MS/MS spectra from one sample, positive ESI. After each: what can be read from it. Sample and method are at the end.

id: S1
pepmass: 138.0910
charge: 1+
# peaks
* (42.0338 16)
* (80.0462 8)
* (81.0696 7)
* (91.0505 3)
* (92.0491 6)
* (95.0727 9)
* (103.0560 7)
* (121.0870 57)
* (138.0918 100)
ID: The ion is C8H12NO+. A better scan would help confirm this. RT = 52.9 min

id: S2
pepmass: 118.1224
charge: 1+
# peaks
* (44.0501 25) "C2H6N+ (loss of C4H10O)"
* (45.0341 12) "C2H5O+ (loss of C4H11N)"
* (58.0655 67) "C3H8N+ (loss of C3H8O)"
* (59.0732 100)
* (72.0806 9) "C4H10N+ (loss of C2H6O)"
* (74.0968 11) "C4H12N+ (loss of C2H4O)"
* (100.1116 15) "C6H14N+ (loss of H2O)"
* (118.1218 5) "C6H16NO+ precursor"
ID: Likely N,N-Diethylethanolamine, CCN(CC)CCO (C6H15NO, [M+H]+). Likely class: Organonitrogen compounds. Confidence 0.80. RT = 51.7 min.
Ranked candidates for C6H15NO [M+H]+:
  N,N-Diethylethanolamine, CCN(CC)CCO: 0.80
  not listed: 0.20

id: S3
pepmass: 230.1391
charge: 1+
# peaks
* (57.0700 15) "C4H9+"
* (69.0682 9)
* (82.0645 8) "C5H8N+"
* (87.9582 8)
* (99.1011 7)
* (107.0598 16) "C6H7N2+"
* (124.0872 32) "C6H10N3+"
* (148.0885 16)
* (172.0855 13) "C10H10N3+ (loss of C2H6N2)"
* (230.1400 100) "C12H16N5+ precursor"
ID: The ion is C12H16N5+. Likely class: Diazines. A better scan would help confirm this. Confidence 0.92. RT = 52.1 min

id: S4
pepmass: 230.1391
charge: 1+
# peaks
* (42.0350 11) "C2H4N+"
* (44.0498 12) "C2H6N+"
* (66.0351 16)
* (71.0849 10) "C5H11+"
* (82.0659 15) "C5H8N+"
* (123.1067 11)
* (124.0866 42) "C6H10N3+"
* (148.0852 25)
* (149.0823 30) "C7H9N4+ (loss of C5H7N)"
* (230.1390 100) "C12H16N5+ precursor"
ID: Ion formula probably C12H16N5+. Confidence 0.67. RT = 52.7 min

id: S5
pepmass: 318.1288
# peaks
* (95.0601 48) "C5H7N2+"
* (110.0706 18) "C5H8N3+"
* (124.0859 21) "C6H10N3+"
* (190.0971 60) "C10H12N3O+"
* (220.1012 20)
* (238.1185 100) "C11H16N3O3+ (loss of CH4O4)"
* (254.1115 17)
* (256.1252 37)
* (270.2759 22)
* (272.0573 16)
ID: Likely formula C12H19N3O7 ([M+H]+, ion C12H20N3O7+). Likely class: Carboxylic acids and derivatives. Confidence 0.75. RT = 51.4 min.
Ranked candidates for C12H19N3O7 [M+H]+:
  <small>D</small>-Fructose-<small>L</small>-histidine, O=C(O)C(Cc1cnc[nH]1)NCC(=O)C(O)C(O)C(O)CO: 0.38
  O=C(O)C(Cc1cnc[nH]1)NCC1(O)OCC(O)C(O)C1O: 0.09
  N-(1-Deoxy-1-fructosyl)histidine, O=C(O)C(Cc1c[nH]cn1)NCC1(O)OC(CO)C(O)C1O: 0.07
  not listed: 0.46

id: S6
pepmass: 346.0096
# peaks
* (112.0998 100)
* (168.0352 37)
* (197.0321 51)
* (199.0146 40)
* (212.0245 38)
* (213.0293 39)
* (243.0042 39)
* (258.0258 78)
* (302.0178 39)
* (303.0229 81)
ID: No confident match or formula. RT = 51.1 min

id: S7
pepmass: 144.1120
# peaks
* (41.0384 56) "C3H5+"
* (57.0336 37) "C3H5O+ (loss of C3H9N3)"
* (57.0693 43) "C4H9+ (loss of C2H5N3O)"
* (60.0565 100)
* (67.0535 63) "C5H7+ (loss of CH7N3O)"
* (72.0815 48) "C4H10N+ (loss of C2H4N2O)"
* (83.9299 40)
* (117.0397 43)
* (126.8997 35)
* (144.1111 41)
ID: Likely formula C6H13N3O ([M+H]+, ion C6H14N3O+). A better scan would help confirm this. Confidence 0.85. RT = 51.4 min

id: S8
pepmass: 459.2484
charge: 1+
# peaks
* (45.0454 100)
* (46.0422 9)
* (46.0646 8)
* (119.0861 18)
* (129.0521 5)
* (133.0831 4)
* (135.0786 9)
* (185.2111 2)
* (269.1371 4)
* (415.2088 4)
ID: Low-mass fragments fit 119.0861 C9H11+, 46.0646 C2H8N+. RT = 52.5 min

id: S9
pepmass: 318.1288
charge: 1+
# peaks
* (45.0448 12)
* (81.0332 13) "C5H5O+"
* (110.0706 21) "C5H8N3+"
* (156.0762 37) "C6H10N3O2+"
* (190.0965 100) "C10H12N3O+"
* (220.1061 38)
* (238.1171 49) "C11H16N3O3+ (loss of CH4O4)"
* (256.1235 11)
* (270.2787 17)
* (272.0526 18)
ID: Ion formula probably C12H20N3O7+. The call may need more than this one scan. Confidence 0.62. RT = 50.9 min.
Ranked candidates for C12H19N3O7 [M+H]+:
  N-(1-Deoxy-1-fructosyl)histidine, O=C(O)C(Cc1c[nH]cn1)NCC1(O)OC(CO)C(O)C1O: 0.12
  <small>D</small>-Fructose-<small>L</small>-histidine, O=C(O)C(Cc1cnc[nH]1)NCC(=O)C(O)C(O)C(O)CO: 0.11
  not listed: 0.77

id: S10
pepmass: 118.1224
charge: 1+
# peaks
* (44.0500 21) "C2H6N+ (loss of C4H10O)"
* (45.0336 5) "C2H5O+ (loss of C4H11N)"
* (58.0656 88) "C3H8N+ (loss of C3H8O)"
* (59.0735 100)
* (72.0807 12) "C4H10N+ (loss of C2H6O)"
* (74.0963 5) "C4H12N+ (loss of C2H4O)"
* (100.1106 10)
* (118.1213 6) "C6H16NO+ precursor"
ID: Likely N,N-Diethylethanolamine, CCN(CC)CCO (C6H15NO, [M+H]+). Likely class: Organonitrogen compounds. Confidence 0.80. RT = 51.1 min.
Ranked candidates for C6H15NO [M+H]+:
  N,N-Diethylethanolamine, CCN(CC)CCO: 0.80
  not listed: 0.20

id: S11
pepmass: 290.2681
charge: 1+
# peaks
* (44.0500 9) "C2H6N+"
* (59.0485 11) "C3H7O+"
* (83.0592 9)
* (83.0846 15) "C6H11+"
* (86.0602 19) "C4H8NO+"
* (88.0755 17) "C4H10NO+"
* (92.0953 11)
* (132.0668 14)
* (242.2461 81) "C15H32NO+ (loss of CH4O2)"
* (290.2699 100) "C16H36NO3+ precursor"
ID: Likely formula C16H35NO3 ([M+H]+, ion C16H36NO3+). Confidence 0.76. RT = 51.5 min

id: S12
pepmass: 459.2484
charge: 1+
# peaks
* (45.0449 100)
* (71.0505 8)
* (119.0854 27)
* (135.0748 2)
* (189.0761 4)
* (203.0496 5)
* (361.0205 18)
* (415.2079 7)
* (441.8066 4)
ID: Ranked ion formulas (unconfirmed): C25H35N2O6+ 0.21. Low-mass fragments fit 119.0854 C9H11+. RT = 51.7 min

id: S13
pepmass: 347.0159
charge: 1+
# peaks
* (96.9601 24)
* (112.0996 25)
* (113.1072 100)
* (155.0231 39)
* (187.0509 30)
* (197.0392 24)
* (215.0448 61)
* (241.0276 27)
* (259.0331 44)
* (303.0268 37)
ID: Precursor loses CO2 to 303.0268. Low-mass fragments fit 113.1072 C6H13N2+. RT = 52.7 min

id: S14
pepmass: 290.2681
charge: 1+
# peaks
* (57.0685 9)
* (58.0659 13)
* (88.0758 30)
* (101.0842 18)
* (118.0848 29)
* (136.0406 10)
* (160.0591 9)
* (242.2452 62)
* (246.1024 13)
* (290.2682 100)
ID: The ion is C16H36NO3+. A better scan would help confirm this. RT = 50.7 min

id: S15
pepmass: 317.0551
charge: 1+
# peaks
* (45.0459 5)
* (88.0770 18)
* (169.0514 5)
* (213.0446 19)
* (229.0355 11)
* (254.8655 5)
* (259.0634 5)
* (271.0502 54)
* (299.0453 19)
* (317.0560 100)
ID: Ranked ion formulas (unconfirmed): C10H13N4O6S+ 0.46. Precursor loses H2O to 299.0453, CH2O2 to 271.0502. RT = 52.6 min

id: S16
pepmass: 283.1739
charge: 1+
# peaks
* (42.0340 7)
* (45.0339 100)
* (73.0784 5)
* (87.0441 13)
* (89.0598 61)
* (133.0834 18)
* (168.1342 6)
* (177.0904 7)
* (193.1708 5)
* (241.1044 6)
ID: Ranked ion formulas (unconfirmed): C12H27O7+ 0.41. Low-mass fragments fit 89.0598 C4H9O2+, 87.0441 C4H7O2+, 45.0339 C2H5O+, 42.0340 C2H4N+. RT = 52.7 min

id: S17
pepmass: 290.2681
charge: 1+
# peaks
* (44.0498 17) "C2H6N+"
* (56.0496 23) "C3H6N+"
* (57.0682 14)
* (58.0653 20) "C3H8N+"
* (74.0593 36) "C3H8NO+"
* (88.0757 21) "C4H10NO+"
* (118.0845 23)
* (131.9577 15)
* (242.2495 28) "C15H32NO+ (loss of CH4O2)"
* (290.2711 100) "C16H36NO3+ precursor"
ID: Ion formula probably C16H36NO3+. Confidence 0.68. RT = 52.7 min.
Ranked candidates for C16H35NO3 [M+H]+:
  N,N-bis(2-hydroxyethyl)dodecan-1-amine oxide, CCCCCCCCCCCC[N+]([O-])(CCO)CCO: 0.32
  not listed: 0.68

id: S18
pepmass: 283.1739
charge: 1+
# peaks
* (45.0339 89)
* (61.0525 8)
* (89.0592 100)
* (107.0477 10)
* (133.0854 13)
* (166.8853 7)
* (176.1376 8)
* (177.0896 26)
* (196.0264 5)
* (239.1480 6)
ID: Ranked ion formulas (unconfirmed): C12H27O7+ 0.59. The first would be C12H26O7 as [M+H]+. If C12H27O7+: fragment formulas: 239.1480 C10H23O6+, 133.0854 C6H13O3+, 89.0592 C4H9O2+, 45.0339 C2H5O+. RT = 52.1 min

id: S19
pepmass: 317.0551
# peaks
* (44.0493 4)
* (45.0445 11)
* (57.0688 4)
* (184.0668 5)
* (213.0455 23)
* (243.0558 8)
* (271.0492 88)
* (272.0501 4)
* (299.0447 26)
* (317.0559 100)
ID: Ranked ion formulas (unconfirmed): C10H13N4O6S+ 0.45. Precursor loses H2O to 299.0447, CH2O2 to 271.0492. RT = 51.5 min

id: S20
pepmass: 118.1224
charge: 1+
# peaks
* (44.0503 19) "C2H6N+ (loss of C4H10O)"
* (45.0342 10) "C2H5O+ (loss of C4H11N)"
* (46.0650 2)
* (58.0658 72) "C3H8N+ (loss of C3H8O)"
* (59.0735 100)
* (72.0809 13) "C4H10N+ (loss of C2H6O)"
* (74.0968 8) "C4H12N+ (loss of C2H4O)"
* (100.1126 14) "C6H14N+ (loss of H2O)"
* (118.1208 3)
ID: Likely N,N-Diethylethanolamine, CCN(CC)CCO (C6H15NO, [M+H]+). Likely class: Organonitrogen compounds. Confidence 0.80. RT = 52.2 min.
Ranked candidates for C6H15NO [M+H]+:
  N,N-Diethylethanolamine, CCN(CC)CCO: 0.80
  not listed: 0.20

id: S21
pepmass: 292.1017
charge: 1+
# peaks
* (57.0337 52) "C3H5O+"
* (69.0346 62) "C4H5O+"
* (84.0453 49) "C4H6NO+"
* (87.0312 42)
* (97.0284 43) "C5H5O2+"
* (114.0532 96)
* (130.0487 49) "C5H8NO3+"
* (160.0600 42) "C6H10NO4+"
* (226.0699 100) "C10H12NO5+ (loss of CH6O3)"
* (292.1009 57) "C11H18NO8+ precursor"
ID: Ion formula probably C11H18NO8+. Confidence 0.61. RT = 52.4 min

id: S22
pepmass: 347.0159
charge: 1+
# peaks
* (113.1050 56)
* (153.0115 34)
* (187.0508 64) "C10H7N2O2+"
* (197.0347 56)
* (207.1200 30)
* (215.0472 54) "C11H6FN3O+•"
* (241.0272 65) "C9H7ClFN4O+"
* (259.0379 48) "C12H6FN3O3+•"
* (285.0144 49) "C11H5ClF3N4+ (loss of CH2O3)"
* (303.0251 100) "C11H7ClF3N4O+ (loss of CO2)"
ID: Likely O=C(O)c1cnn(-c2nc3cc(OC(F)(F)F)c(Cl)cc3[nH]2)c1 (C12H6ClF3N4O3, [M+H]+). A better scan would help confirm this. Confidence 0.70. RT = 52.1 min.
Ranked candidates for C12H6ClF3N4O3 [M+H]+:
  O=C(O)c1cnn(-c2nc3cc(OC(F)(F)F)c(Cl)cc3[nH]2)c1: 0.70
  not listed: 0.30

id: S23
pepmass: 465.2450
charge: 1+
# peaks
* (45.0460 20)
* (84.0798 14) "C5H10N+"
* (120.0790 16)
* (147.1119 31) "C6H15N2O2+"
* (172.0709 10) "C6H10N3O3+"
* (294.1754 12) "C10H24N5O5+"
* (295.1443 11) "C18H19N2O2+"
* (323.9951 9)
* (448.2207 30) "C21H30N5O6+ (loss of NH3)"
* (465.2443 100) "C21H33N6O6+ precursor"
ID: Ion formula probably C21H33N6O6+. Confidence 0.67. RT = 51.3 min

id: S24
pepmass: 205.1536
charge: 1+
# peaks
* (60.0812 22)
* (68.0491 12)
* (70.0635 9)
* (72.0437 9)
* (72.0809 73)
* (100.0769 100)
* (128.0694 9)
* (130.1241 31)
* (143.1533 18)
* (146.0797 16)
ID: Ion formula probably C9H21N2O3+. RT = 51.9 min

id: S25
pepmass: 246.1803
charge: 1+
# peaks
* (42.0339 21) "C2H4N+"
* (55.0535 22) "C4H7+"
* (58.0658 32) "C3H8N+"
* (60.0440 13) "C2H6NO+"
* (84.0431 21) "C4H6NO+"
* (88.0752 71) "C4H10NO+"
* (100.0761 100) "C5H10NO+"
* (117.1021 30) "C5H13N2O+"
* (228.1043 15)
* (246.1781 14) "C11H24N3O3+ precursor"
ID: Likely formula C11H23N3O3 ([M+H]+, ion C11H24N3O3+). Confidence 0.82. RT = 52.0 min

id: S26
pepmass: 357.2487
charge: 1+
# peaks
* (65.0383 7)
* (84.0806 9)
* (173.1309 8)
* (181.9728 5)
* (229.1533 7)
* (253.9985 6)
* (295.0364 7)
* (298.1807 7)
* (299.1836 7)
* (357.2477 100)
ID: Low-mass fragments fit 84.0806 C5H10N+, 65.0383 C5H5+. RT = 51.0 min

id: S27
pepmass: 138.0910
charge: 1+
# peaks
* (43.0171 4) "C2H3O+ (loss of C6H9N)"
* (69.0434 5)
* (72.0817 5) "C4H10N+ (loss of C4H2O)"
* (95.0718 10)
* (96.0796 5) "C6H10N+ (loss of C2H2O)"
* (110.0967 4) "C7H12N+ (loss of CO)"
* (120.0274 4)
* (120.0806 11) "C8H10N+ (loss of H2O)"
* (121.0886 33) "C8H11N+•"
* (138.0916 100) "C8H12NO+ precursor"
ID: Likely formula C8H11NO ([M+H]+, ion C8H12NO+). Confidence 0.71. RT = 50.7 min.
Ranked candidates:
  1-hydroxy-2,3,6-trimethylpyridin-1-ium, Cc1ccc(C)[n+](O)c1C as [M]+: 0.13
  1-hydroxy-3,4,5-trimethylpyridin-1-ium, Cc1c[n+](O)cc(C)c1C as [M]+: 0.08
  1-hydroxy-2,3,4-trimethylpyridin-1-ium, Cc1cc[n+](O)c(C)c1C as [M]+: 0.05
  2,4,5-trimethyl-1-oxidopyridin-1-ium, Cc1cc(C)[n+]([O-])cc1C as [M+H]+: 0.04
  2,4,6-Trimethylpyridine 1-oxide, Cc1cc(C)[n+]([O-])c(C)c1 as [M+H]+: 0.03
  not listed: 0.67

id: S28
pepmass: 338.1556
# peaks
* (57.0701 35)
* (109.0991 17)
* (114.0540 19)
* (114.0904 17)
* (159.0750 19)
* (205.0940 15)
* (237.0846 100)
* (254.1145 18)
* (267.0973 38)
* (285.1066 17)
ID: Low-mass fragments fit 57.0701 C4H9+. RT = 51.0 min

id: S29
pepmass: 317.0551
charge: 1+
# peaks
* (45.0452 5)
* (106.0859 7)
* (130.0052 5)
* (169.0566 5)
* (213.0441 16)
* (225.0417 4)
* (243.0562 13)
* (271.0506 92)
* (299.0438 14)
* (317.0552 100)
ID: Ranked ion formulas (unconfirmed): C10H13N4O6S+ 0.49. Precursor loses H2O to 299.0438, CH2O2 to 271.0506, C2H2O3 to 243.0562. Low-mass fragments fit 106.0859 C4H12NO2+. RT = 52.0 min

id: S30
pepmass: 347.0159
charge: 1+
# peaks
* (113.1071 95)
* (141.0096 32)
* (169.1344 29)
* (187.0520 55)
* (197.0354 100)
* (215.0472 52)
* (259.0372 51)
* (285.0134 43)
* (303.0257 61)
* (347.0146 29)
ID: Precursor loses CO2 to 303.0257. Low-mass fragments fit 113.1071 C6H13N2+. RT = 51.5 min

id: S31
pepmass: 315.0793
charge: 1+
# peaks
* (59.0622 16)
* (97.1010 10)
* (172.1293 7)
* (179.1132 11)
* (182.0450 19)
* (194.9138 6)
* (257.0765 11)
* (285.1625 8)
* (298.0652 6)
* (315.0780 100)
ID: Likely EDTA, O=C(O)CN(CCN(CC(=O)O)CC(=O)O)CC(=O)O (C10H16N2O8, [M+Na]+). RT = 51.7 min

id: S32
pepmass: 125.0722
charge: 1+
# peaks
* (41.0391 28) "C3H5+ (loss of C3H4N2O)"
* (42.0339 100) "C2H4N+ (loss of C4H5NO)"
* (67.0554 24) "C5H7+ (loss of CH2N2O)"
* (69.0448 14) "C3H5N2+ (loss of C3H4O)"
* (83.0598 20) "C4H7N2+ (loss of C2H2O)"
* (84.0438 59) "C4H6NO+ (loss of C2H3N)"
* (84.0803 28)
* (98.0294 16)
* (107.0575 16)
* (125.0738 11)
ID: Ion formula probably C6H9N2O+. Confidence 0.90. RT = 51.3 min

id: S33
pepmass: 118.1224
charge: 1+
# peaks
* (44.0501 20) "C2H6N+ (loss of C4H10O)"
* (45.0341 8) "C2H5O+ (loss of C4H11N)"
* (46.0658 5) "C2H8N+ (loss of C4H8O)"
* (58.0655 78) "C3H8N+ (loss of C3H8O)"
* (59.0733 100)
* (72.0810 12) "C4H10N+ (loss of C2H6O)"
* (74.0962 7) "C4H12N+ (loss of C2H4O)"
* (100.1117 14) "C6H14N+ (loss of H2O)"
* (118.1216 6) "C6H16NO+ precursor"
ID: Likely N,N-Diethylethanolamine, CCN(CC)CCO (C6H15NO, [M+H]+). Likely class: Organonitrogen compounds. Confidence 0.80. RT = 52.8 min.
Ranked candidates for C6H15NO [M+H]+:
  N,N-Diethylethanolamine, CCN(CC)CCO: 0.80
  not listed: 0.20

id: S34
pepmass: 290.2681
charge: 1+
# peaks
* (56.0496 24) "C3H6N+"
* (67.0537 17) "C5H7+"
* (71.0867 14) "C5H11+"
* (74.0606 21) "C3H8NO+"
* (88.0752 27) "C4H10NO+"
* (122.0804 20) "C4H12NO3+"
* (173.9597 9)
* (242.1343 10)
* (242.2458 36) "C15H32NO+ (loss of CH4O2)"
* (290.2697 100) "C16H36NO3+ precursor"
ID: Ion formula probably C16H36NO3+. Confidence 0.68. RT = 52.2 min.
Ranked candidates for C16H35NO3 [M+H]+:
  N,N-bis(2-hydroxyethyl)dodecan-1-amine oxide, CCCCCCCCCCCC[N+]([O-])(CCO)CCO: 0.32
  not listed: 0.68

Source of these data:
Species: Homo sapiens
Acquired on: 6545 Q-TOF LC/MS
Title: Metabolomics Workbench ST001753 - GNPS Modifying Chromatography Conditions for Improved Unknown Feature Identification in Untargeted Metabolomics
